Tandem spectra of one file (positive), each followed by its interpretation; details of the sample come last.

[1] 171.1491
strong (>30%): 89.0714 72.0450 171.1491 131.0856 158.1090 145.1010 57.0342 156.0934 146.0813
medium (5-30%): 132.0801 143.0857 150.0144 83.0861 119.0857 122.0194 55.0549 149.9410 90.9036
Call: C9H19N2O+; most likely C9H18N2O as [M+H]+. No structure assigned. It comes off at 474 s.

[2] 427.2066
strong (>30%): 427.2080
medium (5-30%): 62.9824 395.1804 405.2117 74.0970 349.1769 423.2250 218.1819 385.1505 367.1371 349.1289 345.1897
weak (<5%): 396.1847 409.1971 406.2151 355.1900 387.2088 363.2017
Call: Losses from the precursor: H2O to 409.1971, CH4O to 395.1804. It comes off at 475 s.

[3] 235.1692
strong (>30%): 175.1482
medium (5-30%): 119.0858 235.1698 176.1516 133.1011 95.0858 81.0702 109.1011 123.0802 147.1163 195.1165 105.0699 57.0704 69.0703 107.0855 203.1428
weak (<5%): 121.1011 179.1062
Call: Losses from the precursor: C2H4O2 to 175.1482. Fragment formulas: 175.1482 C13H19+, 119.0858 C9H11+. C15H23O2+; most likely C15H22O2 as [M+H]+. No structure assigned. Estimated probability 0.72. It comes off at 477 s.
Candidates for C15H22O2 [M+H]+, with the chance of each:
- C=CC1=CCCC2C1CCCC2(C)C(=O)OC, p=5%
- COC(=O)C1CCC=C2C1CC1CC2C1(C)C, p=3%
- methyl (5S,7R)-3-prop-1-en-2-yladamantane-1-carboxylate, C=C(C)C12CC3CC(C1)CC(C(=O)OC)(C3)C2, p=3%
- other, p=89%

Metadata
Source given for the study: environmental samples
Acquired on: Q Exactive HF
Preparation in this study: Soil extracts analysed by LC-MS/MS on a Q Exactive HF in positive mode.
Material: forest soil
Setting: forest
Method: positive mode LC-MS/MS, Q Exactive HF
Data set: Tuebingen Forest Soil Meta-Metabolome
